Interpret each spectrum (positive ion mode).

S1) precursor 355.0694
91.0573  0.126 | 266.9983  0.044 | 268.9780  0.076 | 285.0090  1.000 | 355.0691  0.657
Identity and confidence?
Likely siloxane background ion. Observed at 64 s.

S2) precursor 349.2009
95.0855  0.021 (C7H11+) | 109.0646  0.017 (C7H9O+) | 109.1011  0.022 (C8H13+) | 119.0855  0.019 (C9H11+) | 121.0649  0.028 (C8H9O+) | 123.0801  0.018 (C8H11O+) | 125.0961  0.030 (C8H13O+) | 133.1008  0.018 (C10H13+) | 135.0803  0.026 (C9H11O+) | 139.0750  0.020 (C8H11O2+) | 145.0997  0.021 | 149.0960  0.026 (C10H13O+) | 175.1119  0.017 (C12H15O+) | 205.1214  0.033 (C13H17O2+) | 215.0318  0.041 | 221.1173  0.033 (C13H17O3+) | 229.1429  0.027 (C12H21O4+) | 233.0419  0.055 | 249.1462  0.023 | 259.0229  0.023 | 261.0374  0.075 | 291.1565  0.017 | 305.0263  0.085 | 313.0193  0.019 | 331.1491  0.029 | 331.1884  0.082 (C20H27O4+ (loss of H2O)) | 331.2605  0.022 | 349.1994  1.000 (C20H29O5+ precursor)
What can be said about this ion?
Tentative composition C20H29O5+. Observed at 31 s.

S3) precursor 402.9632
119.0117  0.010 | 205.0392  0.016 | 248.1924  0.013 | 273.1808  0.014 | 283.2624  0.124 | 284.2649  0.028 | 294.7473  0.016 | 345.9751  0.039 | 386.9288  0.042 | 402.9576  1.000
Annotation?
Likely inorganic or metal-containing ion. A better scan would help confirm this. Observed at 54 s.

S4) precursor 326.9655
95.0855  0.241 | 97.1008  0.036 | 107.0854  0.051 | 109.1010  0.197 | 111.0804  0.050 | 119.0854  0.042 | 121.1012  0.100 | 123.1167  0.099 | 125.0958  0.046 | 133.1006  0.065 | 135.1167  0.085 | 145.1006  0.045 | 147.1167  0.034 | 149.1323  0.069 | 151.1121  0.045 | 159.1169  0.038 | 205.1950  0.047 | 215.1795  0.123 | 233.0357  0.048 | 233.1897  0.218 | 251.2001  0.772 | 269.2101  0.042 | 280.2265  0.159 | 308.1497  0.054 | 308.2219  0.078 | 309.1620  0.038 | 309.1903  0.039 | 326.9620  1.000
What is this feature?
Small ions: 123.1167 C9H15+, 121.1012 C9H13+, 119.0854 C9H11+, 109.1010 C8H13+, 107.0854 C8H11+, 95.0855 C7H11+. Observed at 29 s.

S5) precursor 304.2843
118.0863  0.007 (C5H12NO2+) | 122.0809  0.080 (C4H12NO3+) | 215.1272  0.008 | 232.0378  0.007 | 256.2628  0.101 (C16H34NO+ (loss of CH4O2)) | 286.2737  0.013 (C17H36NO2+ (loss of H2O)) | 304.2841  1.000 (C17H38NO3+ precursor)
What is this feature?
[M+H]+ of C17H37NO3; a weak lead is N,N-bis(2-hydroxyethyl)tridecan-1-amine oxide, CCCCCCCCCCCCC[N+]([O-])(CCO)CCO or something close to it. Class: Organonitrogen compounds. Observed at 104 s.
Candidates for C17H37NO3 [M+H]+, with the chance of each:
- N,N-bis(2-hydroxyethyl)tridecan-1-amine oxide, CCCCCCCCCCCCC[N+]([O-])(CCO)CCO, p=0.39
- something else, p=0.61

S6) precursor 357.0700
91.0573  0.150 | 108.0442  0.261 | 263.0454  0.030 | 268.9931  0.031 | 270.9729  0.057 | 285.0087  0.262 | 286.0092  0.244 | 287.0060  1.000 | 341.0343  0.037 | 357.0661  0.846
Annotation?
Tentative formulas, best first: C18H14FN2O3S+ 0.16. Observed at 71 s.

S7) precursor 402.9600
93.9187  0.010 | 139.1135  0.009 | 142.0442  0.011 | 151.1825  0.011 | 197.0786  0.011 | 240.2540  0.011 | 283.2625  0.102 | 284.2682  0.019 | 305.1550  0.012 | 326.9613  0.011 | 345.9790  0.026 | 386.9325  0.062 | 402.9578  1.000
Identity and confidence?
Likely inorganic or metal-containing ion. A better scan would help confirm this. Observed at 115 s.

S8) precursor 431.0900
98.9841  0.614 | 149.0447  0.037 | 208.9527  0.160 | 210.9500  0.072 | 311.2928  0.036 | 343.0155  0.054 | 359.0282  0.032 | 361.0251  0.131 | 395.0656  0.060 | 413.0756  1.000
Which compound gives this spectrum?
Tentative formulas, best first: C18H20N2NaO7S+ 0.09. Observed at 96 s.

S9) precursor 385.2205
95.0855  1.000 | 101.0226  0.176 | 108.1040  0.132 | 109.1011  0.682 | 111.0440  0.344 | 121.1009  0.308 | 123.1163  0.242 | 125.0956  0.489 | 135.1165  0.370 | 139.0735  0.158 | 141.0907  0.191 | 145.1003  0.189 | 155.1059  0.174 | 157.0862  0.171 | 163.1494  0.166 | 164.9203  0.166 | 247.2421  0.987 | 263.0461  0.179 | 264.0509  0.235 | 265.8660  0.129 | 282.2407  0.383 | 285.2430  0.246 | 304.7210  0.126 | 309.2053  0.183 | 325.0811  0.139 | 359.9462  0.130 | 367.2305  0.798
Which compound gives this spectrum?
Small ions: 157.0862 C8H13O3+, 145.1003 C11H13+, 135.1165 C10H15+, 123.1163 C9H15+, 121.1009 C9H13+, 109.1011 C8H13+, 101.0226 C4H5O3+, 95.0855 C7H11+. Observed at 38 s.

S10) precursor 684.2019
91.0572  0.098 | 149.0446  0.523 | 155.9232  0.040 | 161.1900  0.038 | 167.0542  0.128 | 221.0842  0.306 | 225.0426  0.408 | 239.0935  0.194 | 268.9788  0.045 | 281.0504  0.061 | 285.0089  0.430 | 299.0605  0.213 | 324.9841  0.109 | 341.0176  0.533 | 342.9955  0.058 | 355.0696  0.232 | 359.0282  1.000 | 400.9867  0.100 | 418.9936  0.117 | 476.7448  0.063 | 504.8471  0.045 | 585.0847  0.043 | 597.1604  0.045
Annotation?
Likely siloxane background ion. Observed at 24 s.

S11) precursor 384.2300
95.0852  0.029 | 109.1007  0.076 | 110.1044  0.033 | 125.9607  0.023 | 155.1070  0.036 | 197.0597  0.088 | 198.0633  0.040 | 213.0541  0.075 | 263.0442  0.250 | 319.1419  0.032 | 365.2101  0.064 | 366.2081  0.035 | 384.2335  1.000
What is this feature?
Small ions: 155.1070 C9H15O2+, 109.1007 C8H13+, 95.0852 C7H11+. Observed at 39 s.

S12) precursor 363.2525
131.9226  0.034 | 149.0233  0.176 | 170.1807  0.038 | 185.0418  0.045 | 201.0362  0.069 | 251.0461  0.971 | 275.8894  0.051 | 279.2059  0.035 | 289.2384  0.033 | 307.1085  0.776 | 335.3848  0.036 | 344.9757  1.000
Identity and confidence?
Tentative composition C22H35O4+. Some main peaks are unassigned, so the spectrum may be mixed. Observed at 90 s.

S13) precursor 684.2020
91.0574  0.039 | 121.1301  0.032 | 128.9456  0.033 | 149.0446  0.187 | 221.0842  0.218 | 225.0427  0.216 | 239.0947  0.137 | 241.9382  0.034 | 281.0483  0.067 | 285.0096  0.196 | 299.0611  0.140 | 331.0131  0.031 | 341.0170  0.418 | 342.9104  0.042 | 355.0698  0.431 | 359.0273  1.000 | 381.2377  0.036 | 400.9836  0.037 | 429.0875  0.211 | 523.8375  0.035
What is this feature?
Likely siloxane background ion. Observed at 91 s.

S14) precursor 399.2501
95.0860  0.034 | 98.9842  0.080 (H4O4P+) | 101.0961  0.198 (C6H13O+) | 107.9962  0.033 | 119.0854  0.500 (C9H11+) | 124.9993  0.049 (C2H6O4P+) | 143.0101  0.170 (C2H8O5P+) | 199.0728  1.000 (C6H16O5P+) | 213.0542  0.217 | 296.2941  0.118 | 299.1613  0.176 (C12H28O6P+) | 353.1224  0.032 | 353.3195  0.039 | 381.2078  0.044
Annotation?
[M+H]+ of C18H39O7P; best candidate, uncertain: Tri(butoxyethyl)phosphate, CCCCOCCOP(=O)(OCCOCCCC)OCCOCCCC. Class: Organic phosphoric acids and derivatives. Observed at 52 s.
Candidates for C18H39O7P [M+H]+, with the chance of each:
- Tri(butoxyethyl)phosphate, CCCCOCCOP(=O)(OCCOCCCC)OCCOCCCC, p=0.62
- tris[1-(2-methylpropoxy)ethyl] phosphate, CC(C)COC(C)OP(=O)(OC(C)OCC(C)C)OC(C)OCC(C)C, p=0.05
- tris[2-(2-methylpropoxy)ethyl] phosphate, CC(C)COCCOP(=O)(OCCOCC(C)C)OCCOCC(C)C, p=0.03
- something else, p=0.30

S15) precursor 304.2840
118.0859  0.006 (C5H12NO2+) | 122.0810  0.085 (C4H12NO3+) | 215.1271  0.010 | 232.0381  0.008 | 256.2629  0.104 (C16H34NO+ (loss of CH4O2)) | 286.2733  0.013 (C17H36NO2+ (loss of H2O)) | 304.2841  1.000 (C17H38NO3+ precursor)
Identity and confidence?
[M+H]+ of C17H37NO3; a weak lead is N,N-bis(2-hydroxyethyl)tridecan-1-amine oxide, CCCCCCCCCCCCC[N+]([O-])(CCO)CCO or something close to it. Class: Organonitrogen compounds. Observed at 43 s.
Candidates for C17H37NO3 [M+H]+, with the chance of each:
- N,N-bis(2-hydroxyethyl)tridecan-1-amine oxide, CCCCCCCCCCCCC[N+]([O-])(CCO)CCO, p=0.39
- something else, p=0.61

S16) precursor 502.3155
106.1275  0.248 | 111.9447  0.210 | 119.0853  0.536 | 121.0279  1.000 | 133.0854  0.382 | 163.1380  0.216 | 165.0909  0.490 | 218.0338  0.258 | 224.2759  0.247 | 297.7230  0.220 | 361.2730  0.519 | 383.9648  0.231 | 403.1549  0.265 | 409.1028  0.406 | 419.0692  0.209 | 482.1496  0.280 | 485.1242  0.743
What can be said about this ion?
Tentative composition C29H44NO6+. A better scan would help confirm this. Observed at 83 s.

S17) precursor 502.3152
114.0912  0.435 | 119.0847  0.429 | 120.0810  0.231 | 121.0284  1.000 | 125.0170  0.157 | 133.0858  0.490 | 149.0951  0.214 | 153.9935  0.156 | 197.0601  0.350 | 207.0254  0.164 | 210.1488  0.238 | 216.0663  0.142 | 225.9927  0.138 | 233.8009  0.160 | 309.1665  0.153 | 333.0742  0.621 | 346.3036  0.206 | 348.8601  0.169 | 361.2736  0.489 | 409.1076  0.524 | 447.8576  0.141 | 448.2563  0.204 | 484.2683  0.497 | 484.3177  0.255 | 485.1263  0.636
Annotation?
Tentative composition C29H44NO6+. Observed at 27 s.

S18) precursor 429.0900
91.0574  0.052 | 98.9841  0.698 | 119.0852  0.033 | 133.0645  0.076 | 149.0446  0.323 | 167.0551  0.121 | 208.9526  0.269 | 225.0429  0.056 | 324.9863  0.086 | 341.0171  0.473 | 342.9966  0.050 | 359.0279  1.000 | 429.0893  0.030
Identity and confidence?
Likely siloxane background ion. Observed at 94 s.

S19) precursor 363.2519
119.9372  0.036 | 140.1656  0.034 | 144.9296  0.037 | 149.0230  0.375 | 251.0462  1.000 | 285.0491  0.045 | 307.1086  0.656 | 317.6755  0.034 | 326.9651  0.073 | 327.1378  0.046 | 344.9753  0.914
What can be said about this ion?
Tentative composition C22H35O4+. Some main peaks are unassigned, so the spectrum may be mixed. Observed at 23 s.

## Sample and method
Sample origin: Homo sapiens
MS platform: LTQ Orbitrap Velos
Preparation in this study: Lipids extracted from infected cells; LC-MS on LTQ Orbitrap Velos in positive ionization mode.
Dose: MOI 5
Time: 12 h post-infection
Strain: 2B4
Material: cells
Treatment: icSARS-CoV infection
Method: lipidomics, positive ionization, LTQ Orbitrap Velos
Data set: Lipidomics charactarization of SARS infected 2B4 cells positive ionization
